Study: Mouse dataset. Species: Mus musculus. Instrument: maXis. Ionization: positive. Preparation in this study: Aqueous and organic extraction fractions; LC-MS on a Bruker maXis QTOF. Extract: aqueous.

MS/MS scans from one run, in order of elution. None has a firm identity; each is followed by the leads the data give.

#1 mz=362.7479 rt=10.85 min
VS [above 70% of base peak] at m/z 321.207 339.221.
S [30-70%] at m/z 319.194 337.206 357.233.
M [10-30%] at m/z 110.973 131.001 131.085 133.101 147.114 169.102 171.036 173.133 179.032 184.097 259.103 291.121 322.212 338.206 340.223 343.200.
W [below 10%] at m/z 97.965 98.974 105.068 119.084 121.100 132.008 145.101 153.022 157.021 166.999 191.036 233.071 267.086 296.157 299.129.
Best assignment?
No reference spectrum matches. No formula scored well. By mass alone: 133.101 C10H13+.

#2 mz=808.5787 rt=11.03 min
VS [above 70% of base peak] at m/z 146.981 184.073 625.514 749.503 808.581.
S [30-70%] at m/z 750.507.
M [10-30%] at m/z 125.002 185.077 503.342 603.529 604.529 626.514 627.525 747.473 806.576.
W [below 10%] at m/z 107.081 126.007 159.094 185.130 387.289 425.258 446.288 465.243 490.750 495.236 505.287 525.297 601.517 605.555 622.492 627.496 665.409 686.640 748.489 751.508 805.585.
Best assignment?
A weak lead: PC 38:5, C46H82NO8P, [M+H]+. This scan alone may not settle the call. (p = 0.69).
Fragment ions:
  750.507: C42H73NO8P+ (loss of C4H10)
  622.492: C37H69NO4P+ (loss of C9H14O4)
  605.555: C39H73O4+
  604.529: C38H70NO4+
  601.517: C39H69O4+
  525.297: C28H46O7P+
  465.243: C25H38O6P+
  387.289: C25H39O3+
  184.073: C5H15NO4P+

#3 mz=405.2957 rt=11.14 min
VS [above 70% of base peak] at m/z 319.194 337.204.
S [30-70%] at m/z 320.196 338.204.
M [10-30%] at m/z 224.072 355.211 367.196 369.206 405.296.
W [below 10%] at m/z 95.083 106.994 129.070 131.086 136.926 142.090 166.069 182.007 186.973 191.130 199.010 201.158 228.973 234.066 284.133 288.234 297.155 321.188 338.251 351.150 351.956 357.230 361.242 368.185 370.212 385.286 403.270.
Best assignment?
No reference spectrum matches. No formula scored well. By mass alone: 131.086 C10H11+, 129.070 C10H9+.

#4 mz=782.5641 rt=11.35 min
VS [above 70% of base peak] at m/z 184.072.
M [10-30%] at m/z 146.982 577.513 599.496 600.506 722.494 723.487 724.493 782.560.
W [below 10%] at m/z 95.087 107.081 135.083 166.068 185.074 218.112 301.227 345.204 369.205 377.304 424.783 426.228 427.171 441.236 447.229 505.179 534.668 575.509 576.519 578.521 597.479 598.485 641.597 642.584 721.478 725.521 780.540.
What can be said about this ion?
Best ion formula, uncertain: C42H82NNaO8P+. (p = 0.77).
Fragment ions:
  782.560: precursor
  724.493: C38H72NNaO8P+ (loss of C4H10)
  723.487: C39H73NaO8P+ (loss of C3H9N)
  641.597: C40H82O3P+ (loss of C2NNaO5)
  575.509: C37H67O4+
  441.236: C21H39NaO6P+
  146.982: C2H5NaO4P+

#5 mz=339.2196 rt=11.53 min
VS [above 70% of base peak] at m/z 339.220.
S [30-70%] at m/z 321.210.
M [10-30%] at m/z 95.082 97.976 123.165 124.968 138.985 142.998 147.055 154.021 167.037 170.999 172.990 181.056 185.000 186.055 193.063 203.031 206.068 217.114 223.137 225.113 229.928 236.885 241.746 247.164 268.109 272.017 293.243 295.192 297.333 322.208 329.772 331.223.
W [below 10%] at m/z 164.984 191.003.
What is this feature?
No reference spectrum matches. No formula scored well. Neutral losses: H2O to 321.210. By mass alone: 142.998 C5H3O5+.

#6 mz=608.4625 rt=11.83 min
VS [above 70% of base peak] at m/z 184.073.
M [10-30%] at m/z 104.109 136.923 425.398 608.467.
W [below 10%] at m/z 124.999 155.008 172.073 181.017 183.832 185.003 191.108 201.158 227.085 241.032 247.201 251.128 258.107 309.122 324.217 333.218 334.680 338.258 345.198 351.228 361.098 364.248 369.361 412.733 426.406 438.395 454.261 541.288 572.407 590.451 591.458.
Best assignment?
Likely formula C32H66NO7P ([M+H]+, ion C32H67NO7P+). Class: Glycerophospholipids. (p = 0.97).
Fragment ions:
  608.467: precursor
  590.451: C32H65NO6P+ (loss of H2O)
  438.395: C27H52NO3+ (loss of C5H15O4P)
  425.398: C27H53O3+ (loss of C5H14NO4P)
  351.228: C17H36O5P+
  324.217: C18H30NO4+
  251.128: C14H19O4+
  191.108: C12H15O2+
  184.073: C5H15NO4P+
  172.073: C4H15NO4P+
  124.999: C2H6O4P+

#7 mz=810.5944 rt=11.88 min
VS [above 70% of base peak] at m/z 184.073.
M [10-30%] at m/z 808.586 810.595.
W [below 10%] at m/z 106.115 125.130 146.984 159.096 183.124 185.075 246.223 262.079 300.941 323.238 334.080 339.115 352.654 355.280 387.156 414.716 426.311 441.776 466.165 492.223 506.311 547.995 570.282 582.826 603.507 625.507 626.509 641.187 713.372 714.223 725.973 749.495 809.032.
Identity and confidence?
Likely the lipid PC 38:4 (C46H84NO8P, [M+H]+). (p = 0.76).
Fragment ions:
  810.595: precursor
  603.507: C35H72O5P+
  184.073: C5H15NO4P+
  146.984: C4H4O4P+

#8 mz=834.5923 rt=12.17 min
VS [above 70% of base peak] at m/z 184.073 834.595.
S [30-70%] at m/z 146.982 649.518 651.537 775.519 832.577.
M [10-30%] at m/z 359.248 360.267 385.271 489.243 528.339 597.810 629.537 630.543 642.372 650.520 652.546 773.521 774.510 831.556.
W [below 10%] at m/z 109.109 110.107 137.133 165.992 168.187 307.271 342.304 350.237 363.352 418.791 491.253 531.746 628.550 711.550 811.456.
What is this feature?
A weak lead: PC 40:6, C48H84NO8P, [M+H]+. This scan alone may not settle the call. (p = 0.62).
Fragment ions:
  834.595: precursor
  491.253: C27H40O6P+
  184.073: C5H15NO4P+
  137.133: C10H17+

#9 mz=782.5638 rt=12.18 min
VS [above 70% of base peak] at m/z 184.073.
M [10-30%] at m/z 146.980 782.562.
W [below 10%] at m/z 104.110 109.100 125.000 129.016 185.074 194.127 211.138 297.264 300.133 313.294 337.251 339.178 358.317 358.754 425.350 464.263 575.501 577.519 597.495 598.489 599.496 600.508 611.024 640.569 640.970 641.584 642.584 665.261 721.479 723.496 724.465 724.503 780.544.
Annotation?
Best ion formula, uncertain: C42H82NNaO8P+. (p = 0.66).
Fragment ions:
  782.562: precursor
  723.496: C39H73NaO8P+ (loss of C3H9N)
  641.584: C41H78NaO3+ (loss of CH4NO5P)
  598.489: C33H70NNaO4P+ (loss of C9H12O4)

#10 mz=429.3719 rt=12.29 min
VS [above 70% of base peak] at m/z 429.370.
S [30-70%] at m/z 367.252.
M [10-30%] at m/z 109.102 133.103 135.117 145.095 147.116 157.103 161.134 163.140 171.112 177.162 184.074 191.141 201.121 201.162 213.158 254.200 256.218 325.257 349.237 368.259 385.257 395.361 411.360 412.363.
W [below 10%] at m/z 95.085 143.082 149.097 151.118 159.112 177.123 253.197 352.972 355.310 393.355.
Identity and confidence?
Best ion formula, uncertain: C29H49O2+. Much of the strong signal is not assigned to this ion.

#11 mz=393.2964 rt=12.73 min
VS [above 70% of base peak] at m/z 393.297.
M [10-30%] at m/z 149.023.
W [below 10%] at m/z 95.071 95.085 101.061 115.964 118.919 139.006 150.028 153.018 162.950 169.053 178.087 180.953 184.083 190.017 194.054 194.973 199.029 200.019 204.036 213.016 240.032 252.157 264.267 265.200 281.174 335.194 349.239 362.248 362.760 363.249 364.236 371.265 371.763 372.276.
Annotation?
Best ion formula, uncertain: C22H42NaO4+. This spectrum alone may not be enough to confirm it.

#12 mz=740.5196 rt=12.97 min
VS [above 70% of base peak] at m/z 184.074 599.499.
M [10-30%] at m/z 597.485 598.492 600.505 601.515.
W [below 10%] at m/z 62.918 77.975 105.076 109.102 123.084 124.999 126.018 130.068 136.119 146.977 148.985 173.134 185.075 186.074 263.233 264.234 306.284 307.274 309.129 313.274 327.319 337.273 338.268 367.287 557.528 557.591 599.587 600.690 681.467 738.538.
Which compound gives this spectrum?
The ion is C41H75NO8P+. Class: Glycerophospholipids. This scan alone may not settle the call. (p = 0.96).
Fragment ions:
  599.499: C39H67O4+ (loss of C2H8NO4P)
  598.492: C35H69NO4P+ (loss of C6H6O4)
  337.273: C21H37O3+
  313.274: C19H37O3+
  264.234: C17H30NO+
  184.074: C5H15NO4P+
  126.018: C5H4NO3+
  124.999: C2H6O4P+

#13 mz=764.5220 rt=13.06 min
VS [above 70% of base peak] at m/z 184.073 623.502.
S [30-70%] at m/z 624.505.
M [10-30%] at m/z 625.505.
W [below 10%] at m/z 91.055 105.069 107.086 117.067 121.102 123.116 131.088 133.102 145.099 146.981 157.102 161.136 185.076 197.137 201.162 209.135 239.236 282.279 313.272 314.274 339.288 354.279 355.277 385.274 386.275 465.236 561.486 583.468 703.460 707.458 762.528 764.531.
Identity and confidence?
The ion is C43H75NO8P+. Class: Glycerophospholipids. (p = 0.99).
Fragment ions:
  707.458: C40H68O8P+ (loss of C3H7N)
  313.272: C19H37O3+
  239.236: C16H31O+
  184.073: C5H15NO4P+

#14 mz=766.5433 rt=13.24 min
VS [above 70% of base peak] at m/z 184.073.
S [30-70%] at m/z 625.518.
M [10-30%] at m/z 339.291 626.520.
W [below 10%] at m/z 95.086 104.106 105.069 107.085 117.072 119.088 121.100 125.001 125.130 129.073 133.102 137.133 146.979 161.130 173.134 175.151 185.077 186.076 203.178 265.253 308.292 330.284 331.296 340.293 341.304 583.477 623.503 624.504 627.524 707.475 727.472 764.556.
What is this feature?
Best ion formula, uncertain: C43H77NO8P+. This scan alone may not settle the call. (p = 0.59).
Fragment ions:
  625.518: C41H69O4+ (loss of C2H8NO4P)
  339.291: C21H39O3+
  184.073: C5H15NO4P+

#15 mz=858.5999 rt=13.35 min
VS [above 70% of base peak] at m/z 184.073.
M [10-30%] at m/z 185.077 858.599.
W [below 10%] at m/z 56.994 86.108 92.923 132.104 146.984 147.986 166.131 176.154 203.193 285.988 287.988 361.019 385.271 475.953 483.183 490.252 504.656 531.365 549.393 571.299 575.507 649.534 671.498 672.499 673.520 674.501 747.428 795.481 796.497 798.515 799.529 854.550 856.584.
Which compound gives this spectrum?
Likely formula C50H84NO8P ([M+H]+, ion C50H85NO8P+). Class: Glycerophospholipids. (p = 0.84).
Fragment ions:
  858.599: precursor
  671.498: C38H72O7P+ (loss of C12H13NO)
  184.073: C5H15NO4P+
  146.984: C4H4O4P+

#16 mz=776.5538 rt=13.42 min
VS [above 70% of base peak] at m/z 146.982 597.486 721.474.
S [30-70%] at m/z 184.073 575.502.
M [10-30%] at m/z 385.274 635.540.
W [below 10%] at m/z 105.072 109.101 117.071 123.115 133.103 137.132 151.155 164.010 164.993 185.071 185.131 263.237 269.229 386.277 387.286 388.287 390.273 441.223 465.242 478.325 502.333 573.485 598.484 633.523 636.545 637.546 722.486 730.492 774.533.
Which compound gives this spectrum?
Best ion formula, uncertain: C45H79NO7P+. (p = 0.53).
Fragment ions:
  636.545: C39H75NO3P+ (loss of C6H4O4)
  635.540: C43H71O3+ (loss of C2H8NO4P)
  575.502: C37H67O4+
  502.333: C26H49NO6P+
  478.325: C24H49NO6P+
  465.242: C25H38O6P+
  390.273: C20H41NO4P+
  388.287: C24H38NO3+
  387.286: C25H39O3+
  263.237: C18H31O+
  184.073: C5H15NO4P+
  164.010: C4H7NO4P+
  137.132: C10H17+
